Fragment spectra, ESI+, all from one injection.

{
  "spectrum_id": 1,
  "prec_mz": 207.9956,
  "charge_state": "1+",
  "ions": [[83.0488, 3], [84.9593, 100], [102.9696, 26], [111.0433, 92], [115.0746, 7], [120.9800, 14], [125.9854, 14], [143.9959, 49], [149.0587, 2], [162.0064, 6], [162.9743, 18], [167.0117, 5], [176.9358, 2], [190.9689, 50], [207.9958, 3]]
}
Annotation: Precursor loses NH3 to 190.9689, CH3NO to 162.9743. No formula scored well. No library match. tR 178 s.

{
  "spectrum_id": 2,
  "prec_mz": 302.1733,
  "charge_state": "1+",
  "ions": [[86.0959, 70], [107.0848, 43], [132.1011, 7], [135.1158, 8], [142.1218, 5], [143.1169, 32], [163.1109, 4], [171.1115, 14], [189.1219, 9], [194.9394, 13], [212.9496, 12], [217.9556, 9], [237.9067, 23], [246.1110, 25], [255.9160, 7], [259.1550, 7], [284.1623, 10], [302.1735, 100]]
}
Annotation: Precursor loses H2O to 284.1623, C4H8 to 246.1110. Low-mass fragments fit 163.1109 C11H15O+, 143.1169 C7H15N2O+, 142.1218 C8H16NO+, 135.1158 C10H15+, 132.1011 C6H14NO2+, 107.0848 C8H11+, 86.0959 C5H12N+. Commonly read as 86.0959 (leucine or isoleucine immonium), though other structures fit. No formula scored well. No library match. tR 203 s.

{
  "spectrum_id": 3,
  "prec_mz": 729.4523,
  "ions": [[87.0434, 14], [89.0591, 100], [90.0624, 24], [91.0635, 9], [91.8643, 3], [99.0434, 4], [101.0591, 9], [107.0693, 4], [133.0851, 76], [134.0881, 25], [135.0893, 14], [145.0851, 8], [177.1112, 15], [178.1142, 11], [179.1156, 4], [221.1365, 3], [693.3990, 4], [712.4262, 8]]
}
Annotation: Low-mass fragments fit 145.0851 C7H13O3+, 133.0851 C6H13O3+, 101.0591 C5H9O2+, 89.0591 C4H9O2+, 87.0434 C4H7O2+. Commonly read as 133.0851 (polyethylene glycol unit), 89.0591 (polyethylene glycol unit), though other structures fit. No formula scored well. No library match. tR 269 s.

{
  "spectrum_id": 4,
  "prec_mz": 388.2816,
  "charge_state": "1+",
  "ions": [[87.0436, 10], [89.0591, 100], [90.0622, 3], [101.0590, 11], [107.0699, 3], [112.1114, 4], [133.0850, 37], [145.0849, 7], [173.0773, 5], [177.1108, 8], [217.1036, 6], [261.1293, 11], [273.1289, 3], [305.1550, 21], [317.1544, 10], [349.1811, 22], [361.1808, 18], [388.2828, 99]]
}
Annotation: Best ion formula, uncertain: C24H38NO3+. The call may need more than this one scan. tR 274 s.
Peaks:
- 388.2828 precursor
- 145.0849 C7H13O3+
- 112.1114 C7H14N+
- 101.0590 C5H9O2+
- 87.0436 C4H7O2+

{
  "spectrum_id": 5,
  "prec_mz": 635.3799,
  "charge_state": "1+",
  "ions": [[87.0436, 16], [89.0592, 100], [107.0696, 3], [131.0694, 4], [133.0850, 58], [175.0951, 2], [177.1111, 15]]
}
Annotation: Likely HO-PEG14-OH, OCCOCCOCCOCCOCCOCCOCCOCCOCCOCCOCCOCCOCCOCCO (C28H58O15, [M+H]+). Class: Organooxygen compounds. tR 276 s.
Peaks:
- 177.1111 C8H17O4+ (*CCOCCOCCOCCO)
- 133.0850 C6H13O3+ (*CCOCCOCCO)
- 131.0694 C6H11O3+
- 89.0592 C4H9O2+ (*CCOCCO)
- 87.0436 C4H7O2+
Ranked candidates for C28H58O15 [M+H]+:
- 83% HO-PEG14-OH, OCCOCCOCCOCCOCCOCCOCCOCCOCCOCCOCCOCCOCCOCCO
- 17% other

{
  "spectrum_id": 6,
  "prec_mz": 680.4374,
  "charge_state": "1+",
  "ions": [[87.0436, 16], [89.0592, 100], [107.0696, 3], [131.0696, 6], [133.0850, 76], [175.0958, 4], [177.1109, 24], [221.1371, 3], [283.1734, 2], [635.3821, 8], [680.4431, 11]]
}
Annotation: C30H66NO15+; most likely C30H62O15 as [M+NH4]+. No structure assigned. Class: Organooxygen compounds. tR 276 s.
Peaks:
- 680.4431 precursor
- 635.3821 C28H59O15+ (C2H7N lost)
- 177.1109 C8H17O4+
- 133.0850 C6H13O3+
- 131.0696 C6H11O3+
- 89.0592 C4H9O2+
- 87.0436 C4H7O2+
Ranked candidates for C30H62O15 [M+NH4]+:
- 43% CCOCCOCCOCCOCCOCCOCCOCCOCCOCCOCCOCCOCCOCCOCCO
- 17% OCCOCCOCCOCCOCCOCCOCCCCOCCOCCOCCOCCOCCOCCOCCO
- 40% other

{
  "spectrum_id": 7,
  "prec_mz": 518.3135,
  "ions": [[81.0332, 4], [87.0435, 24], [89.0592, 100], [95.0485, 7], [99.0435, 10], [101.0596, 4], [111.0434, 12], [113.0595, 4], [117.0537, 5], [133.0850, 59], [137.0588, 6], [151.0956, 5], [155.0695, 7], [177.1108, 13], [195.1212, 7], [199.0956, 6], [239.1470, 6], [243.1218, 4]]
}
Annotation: Best ion formula, uncertain: C22H48NO12+. The call may need more than this one scan. tR 292 s.
Peaks:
- 243.1218 C12H19O5+
- 239.1470 C10H23O6+
- 199.0956 C10H15O4+
- 195.1212 C8H19O5+
- 177.1108 C8H17O4+
- 155.0695 C8H11O3+
- 151.0956 C6H15O4+
- 137.0588 C8H9O2+
- 133.0850 C6H13O3+
- 117.0537 C5H9O3+
- 113.0595 C6H9O2+
- 111.0434 C6H7O2+
- 101.0596 C5H9O2+
- 99.0435 C5H7O2+
- 95.0485 C6H7O+
- 89.0592 C4H9O2+
- 87.0435 C4H7O2+
- 81.0332 C5H5O+
Ranked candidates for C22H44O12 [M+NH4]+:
- 18% COC(=O)CCOCCOCCOCCOCCOCCOCCOCCOCCOCCO
- 5% COCCOCCOCCOCCOCCOCCOCCOCCOCCOCC(=O)OC
- 3% CCOC(=O)COCCOCCOCCOCCOCCOCCOCCOCCOCCO (in silico)
- 74% other

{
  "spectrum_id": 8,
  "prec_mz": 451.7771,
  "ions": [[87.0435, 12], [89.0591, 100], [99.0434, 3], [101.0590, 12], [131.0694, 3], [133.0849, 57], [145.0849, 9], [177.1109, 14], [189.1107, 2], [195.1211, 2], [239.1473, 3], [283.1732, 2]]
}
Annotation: Low-mass fragments fit 145.0849 C7H13O3+, 133.0849 C6H13O3+, 101.0590 C5H9O2+, 89.0591 C4H9O2+, 87.0435 C4H7O2+. Commonly read as 133.0849 (polyethylene glycol unit), 89.0591 (polyethylene glycol unit), though other structures fit. No formula scored well. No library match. tR 293 s.

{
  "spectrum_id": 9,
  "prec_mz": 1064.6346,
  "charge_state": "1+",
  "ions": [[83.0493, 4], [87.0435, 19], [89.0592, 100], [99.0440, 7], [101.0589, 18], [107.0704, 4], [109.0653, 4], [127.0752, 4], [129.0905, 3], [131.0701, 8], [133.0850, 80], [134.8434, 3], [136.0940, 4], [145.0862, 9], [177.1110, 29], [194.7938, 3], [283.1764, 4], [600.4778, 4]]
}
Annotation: Low-mass fragments fit 133.0850 C6H13O3+, 101.0589 C5H9O2+, 89.0592 C4H9O2+, 87.0435 C4H7O2+. Commonly read as 133.0850 (polyethylene glycol unit), 89.0592 (polyethylene glycol unit), though other structures fit. No formula scored well. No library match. tR 299 s.

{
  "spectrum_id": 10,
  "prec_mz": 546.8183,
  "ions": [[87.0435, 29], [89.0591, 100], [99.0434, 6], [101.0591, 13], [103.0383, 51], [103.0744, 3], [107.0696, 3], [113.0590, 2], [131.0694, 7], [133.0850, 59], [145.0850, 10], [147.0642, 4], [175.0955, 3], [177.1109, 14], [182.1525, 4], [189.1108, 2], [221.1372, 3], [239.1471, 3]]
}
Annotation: Low-mass fragments fit 145.0850 C7H13O3+, 133.0850 C6H13O3+, 131.0694 C6H11O3+, 103.0383 C4H7O3+, 101.0591 C5H9O2+, 99.0434 C5H7O2+, 89.0591 C4H9O2+, 87.0435 C4H7O2+. Commonly read as 133.0850 (polyethylene glycol unit), 89.0591 (polyethylene glycol unit), though other structures fit. No formula scored well. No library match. tR 322 s.

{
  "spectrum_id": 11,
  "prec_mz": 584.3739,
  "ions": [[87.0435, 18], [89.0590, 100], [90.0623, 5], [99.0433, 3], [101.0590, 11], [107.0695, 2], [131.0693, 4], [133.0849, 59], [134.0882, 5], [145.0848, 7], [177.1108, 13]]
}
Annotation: Low-mass fragments fit 145.0848 C7H13O3+, 133.0849 C6H13O3+, 101.0590 C5H9O2+, 89.0590 C4H9O2+, 87.0435 C4H7O2+. Commonly read as 133.0849 (polyethylene glycol unit), 89.0590 (polyethylene glycol unit), though other structures fit. Formula candidates: C31H54NO9+ (87% of fragment height). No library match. tR 322 s.

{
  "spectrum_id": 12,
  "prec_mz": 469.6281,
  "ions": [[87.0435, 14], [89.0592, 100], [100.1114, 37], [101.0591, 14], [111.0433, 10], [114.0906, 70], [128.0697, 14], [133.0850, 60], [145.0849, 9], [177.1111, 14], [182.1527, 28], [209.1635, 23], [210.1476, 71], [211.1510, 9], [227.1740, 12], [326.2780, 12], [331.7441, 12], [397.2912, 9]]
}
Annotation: Low-mass fragments fit 145.0849 C7H13O3+, 133.0850 C6H13O3+, 128.0697 C6H10NO2+, 114.0906 C6H12NO+, 111.0433 C6H7O2+, 101.0591 C5H9O2+, 100.1114 C6H14N+, 89.0592 C4H9O2+, 87.0435 C4H7O2+. Commonly read as 133.0850 (polyethylene glycol unit), 89.0592 (polyethylene glycol unit), though other structures fit. No formula scored well. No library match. tR 327 s.

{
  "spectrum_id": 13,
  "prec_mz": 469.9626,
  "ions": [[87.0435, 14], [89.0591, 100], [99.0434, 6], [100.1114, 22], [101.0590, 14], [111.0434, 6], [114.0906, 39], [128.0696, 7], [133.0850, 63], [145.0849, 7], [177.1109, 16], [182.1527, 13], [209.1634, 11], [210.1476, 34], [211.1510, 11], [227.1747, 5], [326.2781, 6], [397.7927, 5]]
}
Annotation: Low-mass fragments fit 145.0849 C7H13O3+, 133.0850 C6H13O3+, 128.0696 C6H10NO2+, 114.0906 C6H12NO+, 111.0434 C6H7O2+, 101.0590 C5H9O2+, 100.1114 C6H14N+, 99.0434 C5H7O2+, 89.0591 C4H9O2+, 87.0435 C4H7O2+. Commonly read as 133.0850 (polyethylene glycol unit), 89.0591 (polyethylene glycol unit), though other structures fit. No formula scored well. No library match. tR 328 s.

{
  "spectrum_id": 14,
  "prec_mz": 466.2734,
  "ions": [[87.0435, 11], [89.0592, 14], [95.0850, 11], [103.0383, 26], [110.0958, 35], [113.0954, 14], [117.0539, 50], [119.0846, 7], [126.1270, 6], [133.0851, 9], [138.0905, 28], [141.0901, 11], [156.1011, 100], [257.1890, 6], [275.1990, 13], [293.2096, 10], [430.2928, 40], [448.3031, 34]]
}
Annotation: Low-mass fragments fit 156.1011 C8H14NO2+, 141.0901 C8H13O2+, 138.0905 C8H12NO+, 133.0851 C6H13O3+, 126.1270 C8H16N+, 119.0846 C9H11+, 117.0539 C5H9O3+, 113.0954 C7H13O+, 110.0958 C7H12N+, 103.0383 C4H7O3+, 95.0850 C7H11+, 89.0592 C4H9O2+, 87.0435 C4H7O2+. No formula scored well. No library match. tR 350 s.

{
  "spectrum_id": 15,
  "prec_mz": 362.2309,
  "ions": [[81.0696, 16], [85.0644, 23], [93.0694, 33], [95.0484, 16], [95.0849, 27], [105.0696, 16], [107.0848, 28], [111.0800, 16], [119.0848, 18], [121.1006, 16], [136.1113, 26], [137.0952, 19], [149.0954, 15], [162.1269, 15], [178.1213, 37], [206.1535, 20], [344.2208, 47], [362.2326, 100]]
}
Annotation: Precursor loses H2O to 344.2208. Low-mass fragments fit 162.1269 C11H16N+, 149.0954 C10H13O+, 137.0952 C9H13O+, 136.1113 C9H14N+, 121.1006 C9H13+, 119.0848 C9H11+, 111.0800 C7H11O+, 107.0848 C8H11+, 105.0696 C8H9+, 95.0849 C7H11+, 95.0484 C6H7O+, 93.0694 C7H9+, 85.0644 C5H9O+, 81.0696 C6H9+. No formula scored well. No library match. tR 351 s.

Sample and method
Source given for the study: environmental samples
MS platform: Q Exactive
Preparation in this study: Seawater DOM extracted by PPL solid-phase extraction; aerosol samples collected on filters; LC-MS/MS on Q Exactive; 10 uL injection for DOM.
Bloom: 2
Time: time point B
Material: sea spray aerosol
Setting: BEAST 2018 mesocosm experiment
Dataset: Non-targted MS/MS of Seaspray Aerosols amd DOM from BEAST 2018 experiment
Keywords: DOM, Seaspray, Aerosol
Repository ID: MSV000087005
